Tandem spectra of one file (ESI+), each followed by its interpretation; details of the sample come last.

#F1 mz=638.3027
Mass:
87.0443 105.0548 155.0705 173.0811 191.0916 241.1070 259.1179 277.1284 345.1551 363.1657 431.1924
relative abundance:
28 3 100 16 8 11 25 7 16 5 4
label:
[C4H7O2+] - [C8H11O3+] [C8H13O4+] [C8H15O5+] [C12H17O5+] [C12H19O6+] [C12H21O7+] [C16H25O8+] [C16H27O9+] -
Annotation: Likely CC(O)CC(=O)OC(C)CC(=O)OC(C)CC(=O)OC(C)CC(=O)OC(C)CC(=O)OC(C)CC(=O)OC(C)CC(=O)O (C28H44O15, [M+NH4]+). Retention time: 537 s.
Ranked candidates for C28H44O15 [M+NH4]+: CC(O)CC(=O)OC(C)CC(=O)OC(C)CC(=O)OC(C)CC(=O)OC(C)CC(=O)OC(C)CC(=O)OC(C)CC(=O)O: 0.75 | other: 0.25

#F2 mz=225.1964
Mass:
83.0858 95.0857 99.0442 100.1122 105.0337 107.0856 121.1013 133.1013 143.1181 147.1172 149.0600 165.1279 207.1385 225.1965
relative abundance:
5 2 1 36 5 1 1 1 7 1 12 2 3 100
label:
[C6H11+] [C7H11+] - [C6H14N+] [C7H5O+] - - - [C7H15N2O+ (C6H10 lost)] - - [C11H17O+ (C2H8N2 lost)] - [C13H25N2O+ (precursor)]
Annotation: [M+H]+ of C13H24N2O; a weak lead is Dicyclohexylurea, O=C(NC1CCCCC1)NC1CCCCC1 or something close to it. Retention time: 538 s.
Ranked candidates for C13H24N2O [M+H]+: Dicyclohexylurea, O=C(NC1CCCCC1)NC1CCCCC1: 0.23 | other: 0.77

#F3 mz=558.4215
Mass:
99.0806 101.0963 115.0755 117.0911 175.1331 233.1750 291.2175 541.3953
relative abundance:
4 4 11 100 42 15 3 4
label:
[C6H11O+] - [C6H11O2+] [C6H13O2+] [C9H19O3+] [C12H25O4+] - -
Annotation: [M+NH4]+ of C27H56O10; best candidate, uncertain: PPG (9), CC(O)COC(C)COC(C)COC(C)COC(C)COC(C)COC(C)COC(C)COC(C)CO. Likely class: Organooxygen compounds. Retention time: 511 s.
Ranked candidates for C27H56O10 [M+NH4]+: PPG (9), CC(O)COC(C)COC(C)COC(C)COC(C)COC(C)COC(C)COC(C)COC(C)CO: 0.67 | other: 0.33

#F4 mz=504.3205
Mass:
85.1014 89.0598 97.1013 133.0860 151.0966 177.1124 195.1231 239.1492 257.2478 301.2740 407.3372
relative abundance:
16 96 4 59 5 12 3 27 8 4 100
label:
[C6H13+] [C4H9O2+] [C7H13+] [C6H13O3+] [C6H15O4+] [C8H17O4+] - [C10H23O6+] [C16H33O2+] [C18H37O3+] [C22H47O6+ (H3NO3S lost)]
Annotation: Likely C12-alkyl-5-ethoxy-sulfate, CCCCCCCCCCCCOCCOCCOCCOCCOCCOS(=O)(=O)O or a close isomer (C22H46O9S, [M+NH4]+). Likely class: Organic sulfuric acids and derivatives. Retention time: 552 s.
Ranked candidates for C22H46O9S [M+NH4]+: C12-alkyl-5-ethoxy-sulfate, CCCCCCCCCCCCOCCOCCOCCOCCOCCOS(=O)(=O)O: 0.74 | other: 0.26

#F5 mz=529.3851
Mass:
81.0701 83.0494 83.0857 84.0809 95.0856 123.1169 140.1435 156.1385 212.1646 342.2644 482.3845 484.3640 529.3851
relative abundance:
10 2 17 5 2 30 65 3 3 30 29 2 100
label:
[C6H9+] - [C6H11+] [C5H10N+] - [C9H15+] [C9H18N+] [C9H18NO+] [C12H22NO2+] [C19H36NO4+] - - [C28H53N2O7+ (precursor)]
Annotation: Tentative composition C28H53N2O7+. Retention time: 512 s.

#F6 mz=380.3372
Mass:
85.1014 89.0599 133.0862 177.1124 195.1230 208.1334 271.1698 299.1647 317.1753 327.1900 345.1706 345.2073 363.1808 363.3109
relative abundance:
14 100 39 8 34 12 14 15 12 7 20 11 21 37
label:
[C6H13+] - - - [C8H19O5+] - - - - - - - - [C20H43O5+ (NH3 lost)]
Annotation: Likely 3,6,9,12-Tetraoxatetracosan-1-ol, CCCCCCCCCCCCOCCOCCOCCOCCO or a close isomer (C20H42O5, [M+NH4]+). Likely class: Organooxygen compounds. Retention time: 515 s.
Ranked candidates for C20H42O5 [M+NH4]+: 3,6,9,12-Tetraoxatetracosan-1-ol, CCCCCCCCCCCCOCCOCCOCCOCCO: 0.36 | other: 0.64

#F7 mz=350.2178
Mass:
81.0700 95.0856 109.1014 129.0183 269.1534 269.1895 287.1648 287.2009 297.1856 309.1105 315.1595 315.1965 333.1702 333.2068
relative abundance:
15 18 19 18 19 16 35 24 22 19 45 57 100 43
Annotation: Composition C16H32NO7+; not identified further. This scan alone may not settle the call. Much of the strong signal is not assigned to this ion. Retention time: 530 s.

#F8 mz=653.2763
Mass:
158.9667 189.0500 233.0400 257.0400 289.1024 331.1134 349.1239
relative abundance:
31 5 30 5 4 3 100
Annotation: Tentative formulas, best first: C29H50O12PS+ (100% of fragment height). The first would be C29H49O12PS as [M+H]+. Assuming C29H50O12PS+: assigned ions: 257.0400 C11H14O3PS+, 233.0400 C9H14O3PS+. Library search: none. Retention time: 525 s.

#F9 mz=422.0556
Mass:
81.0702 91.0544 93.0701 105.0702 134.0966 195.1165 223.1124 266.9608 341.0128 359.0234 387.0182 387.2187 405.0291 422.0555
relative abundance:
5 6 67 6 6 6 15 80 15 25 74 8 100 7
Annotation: Precursor loses NH3 to 405.0291, H2O + NH3 to 387.0182. Fragments with one fitting formula: 134.0966 C9H12N+, 105.0702 C8H9+, 93.0701 C7H9+, 91.0544 C7H7+, 81.0702 C6H9+. Tentative formulas, best first: C20H18Cl2NO5+ (88% of fragment height). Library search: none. Retention time: 542 s.

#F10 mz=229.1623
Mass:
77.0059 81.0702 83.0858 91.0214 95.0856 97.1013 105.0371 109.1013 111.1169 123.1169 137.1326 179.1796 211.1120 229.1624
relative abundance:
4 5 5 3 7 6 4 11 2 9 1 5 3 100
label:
[C2H5OS+] [C6H9+] [C6H11+] [C3H7OS+] [C7H11+] [C7H13+] [C4H9OS+] [C8H13+] [C8H15+] [C9H15+] [C10H17+ (C3H8OS lost)] [C13H23+ (H2OS lost)] - [C13H25OS+ (precursor)]
Annotation: Ion C13H25OS+, likely [M+H]+ of C13H24OS; structure open. Retention time: 548 s.

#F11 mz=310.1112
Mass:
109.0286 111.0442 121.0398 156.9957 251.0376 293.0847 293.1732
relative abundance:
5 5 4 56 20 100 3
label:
[C6H5O2+] [C6H7O2+] - [C6H5O3S+] [C12H11O4S+ (C3H9N lost)] [C15H17O4S+ (NH3 lost)] -
Annotation: [M+NH4]+ of C15H16O4S; best candidate, uncertain: 4-((4-Isopropoxyphenyl)sulfonyl)phenol, CC(C)Oc1ccc(S(=O)(=O)c2ccc(O)cc2)cc1. Likely class: Benzene and substituted derivatives. Retention time: 539 s.
Ranked candidates for C15H16O4S [M+NH4]+: 4-((4-Isopropoxyphenyl)sulfonyl)phenol, CC(C)Oc1ccc(S(=O)(=O)c2ccc(O)cc2)cc1: 0.60 | other: 0.40

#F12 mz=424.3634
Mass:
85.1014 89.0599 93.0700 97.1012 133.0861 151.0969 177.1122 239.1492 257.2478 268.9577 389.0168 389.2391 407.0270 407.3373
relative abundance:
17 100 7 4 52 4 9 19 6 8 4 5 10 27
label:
[C6H13+] - [C7H9+] [C7H13+] - - - [C10H23O6+] - - - - - [C22H47O6+ (NH3 lost)]
Annotation: Likely Laureth-5, CCCCCCCCCCCCOCCOCCOCCOCCOCCO or a close isomer (C22H46O6, [M+NH4]+). Likely class: Organooxygen compounds. Retention time: 547 s.
Ranked candidates for C22H46O6 [M+NH4]+: Laureth-5, CCCCCCCCCCCCOCCOCCOCCOCCOCCO: 0.80 | other: 0.20

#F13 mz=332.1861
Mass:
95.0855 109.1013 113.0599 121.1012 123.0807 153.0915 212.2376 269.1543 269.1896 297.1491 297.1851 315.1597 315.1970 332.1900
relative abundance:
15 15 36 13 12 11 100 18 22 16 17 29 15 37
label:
[C7H11+] [C8H13+] [C6H9O2+] [C9H13+] [C8H11O+] [C9H13O2+] - [C18H21O2+ (CH5NO2 lost)] - [C19H21O3+ (H2O + NH3 lost)] - [C19H23O4+ (NH3 lost)] - [C19H26NO4+ (precursor)]
Annotation: Ion C19H26NO4+, likely [M+NH4]+ of C19H22O4; structure open. Retention time: 532 s.

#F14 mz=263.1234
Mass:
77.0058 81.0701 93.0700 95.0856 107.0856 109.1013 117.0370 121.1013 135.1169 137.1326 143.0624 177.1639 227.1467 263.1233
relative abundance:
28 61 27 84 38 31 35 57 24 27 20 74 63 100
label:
[C2H5OS+] [C6H9+] [C7H9+] [C7H11+] [C8H11+] [C8H13+] [C5H9OS+] [C9H13+] [C10H15+] [C10H17+] [C8H12Cl+] [C13H21+ (H3ClOS lost)] [C13H23OS+ (HCl lost)] [C13H24ClOS+ (precursor)]
Annotation: Tentative composition C13H24ClOS+. Retention time: 532 s.

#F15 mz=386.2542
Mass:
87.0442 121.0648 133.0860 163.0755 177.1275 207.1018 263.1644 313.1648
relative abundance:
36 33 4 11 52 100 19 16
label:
[C4H7O2+] [C8H9O+] - [C10H11O2+] [C12H17O+ (piece *Cc1cc(C)c(O)c(C(C)(C)C)c1)] [C12H15O3+] - [C16H25O6+ (piece *c1cc(CCC(=O)OCCOCCOCCO)cc(C)c1O)]
Annotation: Likely Cc1cc(CCC(=O)OCCOCCOCCO)cc(C(C)(C)C)c1O (C20H32O6, [M+NH4]+). Retention time: 535 s.
Ranked candidates for C20H32O6 [M+NH4]+: Cc1cc(CCC(=O)OCCOCCOCCO)cc(C(C)(C)C)c1O: 0.80 | other: 0.20

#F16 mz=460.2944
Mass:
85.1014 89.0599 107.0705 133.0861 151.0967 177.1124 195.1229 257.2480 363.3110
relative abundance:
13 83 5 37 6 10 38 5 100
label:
[C6H13+] [C4H9O2+] [C4H11O3+] [C6H13O3+] [C6H15O4+] [C8H17O4+] [C8H19O5+] [C16H33O2+] [C20H43O5+ (H3NO3S lost)]
Annotation: Likely CCCCCCCCCCCCOCCOCCOCCOCCOS(=O)(=O)O or a close isomer (C20H42O8S, [M+NH4]+). Retention time: 532 s.
Ranked candidates for C20H42O8S [M+NH4]+: CCCCCCCCCCCCOCCOCCOCCOCCOS(=O)(=O)O: 0.75 | other: 0.25

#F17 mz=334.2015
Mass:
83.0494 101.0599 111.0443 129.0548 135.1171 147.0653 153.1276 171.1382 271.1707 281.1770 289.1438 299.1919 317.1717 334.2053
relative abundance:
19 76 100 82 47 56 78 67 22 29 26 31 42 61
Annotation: Precursor loses C2H7N to 289.1438. Tentative formulas, best first: C19H28NO4+ (76% of fragment height). The first would be C19H24O4 as [M+NH4]+. Assuming C19H28NO4+: fragment formulas: 289.1438 C17H21O4+, 171.1382 C10H19O2+, 153.1276 C10H17O+, 147.0653 C6H11O4+, 135.1171 C10H15+, 129.0548 C6H9O3+, 111.0443 C6H7O2+, 101.0599 C5H9O2+, 83.0494 C5H7O+. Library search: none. Retention time: 520 s.

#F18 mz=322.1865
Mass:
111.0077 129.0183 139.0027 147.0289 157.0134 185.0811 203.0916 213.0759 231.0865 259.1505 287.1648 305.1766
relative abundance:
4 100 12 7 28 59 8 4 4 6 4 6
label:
- [C5H5O4+] - [C5H7O5+] [C6H5O5+] - [C9H15O5+] - - - - -
Annotation: [M+NH4]+ of C14H24O7; a weak lead is 1,3-Dibutyl citrate, CCCCOC(=O)CC(O)(CC(=O)OCCCC)C(=O)O or something close to it. Retention time: 530 s.
Ranked candidates for C14H24O7 [M+NH4]+: 1,3-Dibutyl citrate, CCCCOC(=O)CC(O)(CC(=O)OCCCC)C(=O)O: 0.28 | 5-butoxy-3-butoxycarbonyl-3-hydroxy-5-oxopentanoic acid, CCCCOC(=O)CC(O)(CC(=O)O)C(=O)OCCCC: 0.09 | other: 0.63

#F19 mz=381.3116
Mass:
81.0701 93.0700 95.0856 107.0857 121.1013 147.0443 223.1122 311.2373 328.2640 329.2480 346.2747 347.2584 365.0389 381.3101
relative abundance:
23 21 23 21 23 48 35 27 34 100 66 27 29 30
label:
[C6H9+] [C7H9+] [C7H11+] [C8H11+] [C9H13+] [C9H7O2+] - - [C22H34NO+ (2 H2O + NH3 lost)] - [C22H36NO2+ (H2O + NH3 lost)] - - [C22H41N2O3+ (precursor)]
Annotation: Tentative composition C22H41N2O3+. This scan alone may not settle the call. Retention time: 554 s.

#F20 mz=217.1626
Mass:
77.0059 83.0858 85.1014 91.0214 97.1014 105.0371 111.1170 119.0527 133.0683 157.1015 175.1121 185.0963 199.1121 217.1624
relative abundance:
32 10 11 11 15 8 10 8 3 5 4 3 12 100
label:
[C2H5OS+] [C6H11+] [C6H13+] [C3H7OS+] [C7H13+] [C4H9OS+] [C8H15+] [C5H11OS+ (C7H14 lost)] [C6H13OS+ (C6H12 lost)] - - - - [C12H25OS+ (precursor)]
Annotation: Ion C12H25OS+, likely [M+H]+ of C12H24OS; structure open. This scan alone may not settle the call. Retention time: 539 s.

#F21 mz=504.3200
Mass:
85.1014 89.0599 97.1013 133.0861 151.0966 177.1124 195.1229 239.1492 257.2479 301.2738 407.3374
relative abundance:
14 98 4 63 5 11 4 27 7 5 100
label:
[C6H13+] [C4H9O2+] - [C6H13O3+] [C6H15O4+] [C8H17O4+] - [C10H23O6+] [C16H33O2+] [C18H37O3+] [C22H47O6+ (H3NO3S lost)]
Annotation: Likely C12-alkyl-5-ethoxy-sulfate, CCCCCCCCCCCCOCCOCCOCCOCCOCCOS(=O)(=O)O or a close isomer (C22H46O9S, [M+NH4]+). Retention time: 521 s.
Ranked candidates for C22H46O9S [M+NH4]+: C12-alkyl-5-ethoxy-sulfate, CCCCCCCCCCCCOCCOCCOCCOCCOCCOS(=O)(=O)O: 0.74 | other: 0.26

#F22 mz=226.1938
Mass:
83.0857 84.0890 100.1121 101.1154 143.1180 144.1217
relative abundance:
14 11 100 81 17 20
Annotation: Formula: undetermined. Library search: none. Retention time: 516 s.

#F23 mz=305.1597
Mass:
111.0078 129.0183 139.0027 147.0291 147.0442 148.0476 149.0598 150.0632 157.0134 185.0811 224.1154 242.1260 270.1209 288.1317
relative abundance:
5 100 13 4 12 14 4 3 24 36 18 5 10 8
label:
[C5H3O3+] [C5H5O4+] - - [C9H7O2+] - - - [C6H5O5+] [C9H13O4+] - - - -
Annotation: [M+H]+ of C14H24O7; a weak lead is 5-butoxy-3-butoxycarbonyl-3-hydroxy-5-oxopentanoic acid, CCCCOC(=O)CC(O)(CC(=O)O)C(=O)OCCCC or something close to it. Retention time: 533 s.
Ranked candidates for C14H24O7 [M+H]+: 5-butoxy-3-butoxycarbonyl-3-hydroxy-5-oxopentanoic acid, CCCCOC(=O)CC(O)(CC(=O)O)C(=O)OCCCC: 0.30 | 1,3-Dibutyl citrate, CCCCOC(=O)CC(O)(CC(=O)OCCCC)C(=O)O: 0.22 | CCCCOC(=O)CC(O)(CC(=O)OCC)C(=O)OCC: 0.03 | other: 0.45

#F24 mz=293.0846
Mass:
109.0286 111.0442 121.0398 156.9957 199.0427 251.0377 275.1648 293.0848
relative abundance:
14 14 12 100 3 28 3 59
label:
[C6H5O2+] [C6H7O2+] - [C6H5O3S+] - [C12H11O4S+ (C3H6 lost)] - [C15H17O4S+ (precursor)]
Annotation: [M+H]+ of C15H16O4S; best candidate, uncertain: 4-((4-Isopropoxyphenyl)sulfonyl)phenol, CC(C)Oc1ccc(S(=O)(=O)c2ccc(O)cc2)cc1. Retention time: 539 s.
Ranked candidates for C15H16O4S [M+H]+: 4-((4-Isopropoxyphenyl)sulfonyl)phenol, CC(C)Oc1ccc(S(=O)(=O)c2ccc(O)cc2)cc1: 0.53 | other: 0.47

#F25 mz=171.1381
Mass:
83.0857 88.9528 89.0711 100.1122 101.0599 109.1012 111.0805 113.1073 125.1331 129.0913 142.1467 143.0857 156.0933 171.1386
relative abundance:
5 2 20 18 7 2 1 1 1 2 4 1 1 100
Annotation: Ion C10H19O2+, likely [M+H]+ of C10H18O2; structure open. Retention time: 527 s.

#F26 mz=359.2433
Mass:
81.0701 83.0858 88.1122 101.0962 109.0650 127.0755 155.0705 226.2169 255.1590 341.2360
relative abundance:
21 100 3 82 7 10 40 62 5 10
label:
[C6H9+] [C6H11+] - [C6H13O+] [C7H9O+] [C7H11O2+] [C8H11O3+] - [C14H23O4+] -
Annotation: Ion C19H35O6+, likely [M+H]+ of C19H34O6; structure open. Retention time: 528 s.

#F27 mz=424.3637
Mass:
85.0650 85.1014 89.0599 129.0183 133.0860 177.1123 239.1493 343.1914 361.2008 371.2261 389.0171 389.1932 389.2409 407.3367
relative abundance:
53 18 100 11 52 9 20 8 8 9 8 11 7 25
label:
[C5H9O+] [C6H13+] - - - - [C10H23O6+] - - - - - - [C22H47O6+ (NH3 lost)]
Annotation: Likely Laureth-5, CCCCCCCCCCCCOCCOCCOCCOCCOCCO or a close isomer (C22H46O6, [M+NH4]+). Likely class: Organooxygen compounds. Retention time: 523 s.
Ranked candidates for C22H46O6 [M+NH4]+: Laureth-5, CCCCCCCCCCCCOCCOCCOCCOCCOCCO: 0.50 | other: 0.50

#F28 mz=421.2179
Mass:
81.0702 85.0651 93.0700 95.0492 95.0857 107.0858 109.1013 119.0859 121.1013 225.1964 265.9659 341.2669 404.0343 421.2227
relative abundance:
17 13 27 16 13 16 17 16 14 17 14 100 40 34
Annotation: Fragments with one fitting formula: 121.1013 C9H13+, 119.0859 C9H11+, 109.1013 C8H13+, 107.0858 C8H11+, 95.0857 C7H11+, 95.0492 C6H7O+, 93.0700 C7H9+, 85.0651 C5H9O+, 81.0702 C6H9+. Formula: undetermined. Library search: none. Retention time: 515 s.

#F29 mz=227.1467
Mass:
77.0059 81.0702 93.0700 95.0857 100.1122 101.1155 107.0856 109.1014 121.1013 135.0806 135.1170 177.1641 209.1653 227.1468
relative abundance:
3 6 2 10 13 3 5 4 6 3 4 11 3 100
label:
[C2H5OS+] [C6H9+] [C7H9+] [C7H11+] - - [C8H11+] [C8H13+] [C9H13+] [C9H11O+ (C4H12S lost)] [C10H15+ (C3H8OS lost)] [C13H21+ (H2OS lost)] - [C13H23OS+ (precursor)]
Annotation: Ion C13H23OS+, likely [M+H]+ of C13H22OS; structure open. This scan alone may not settle the call. Retention time: 521 s.

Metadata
Source given for the study: environmental samples
MS platform: Q Exactive
Preparation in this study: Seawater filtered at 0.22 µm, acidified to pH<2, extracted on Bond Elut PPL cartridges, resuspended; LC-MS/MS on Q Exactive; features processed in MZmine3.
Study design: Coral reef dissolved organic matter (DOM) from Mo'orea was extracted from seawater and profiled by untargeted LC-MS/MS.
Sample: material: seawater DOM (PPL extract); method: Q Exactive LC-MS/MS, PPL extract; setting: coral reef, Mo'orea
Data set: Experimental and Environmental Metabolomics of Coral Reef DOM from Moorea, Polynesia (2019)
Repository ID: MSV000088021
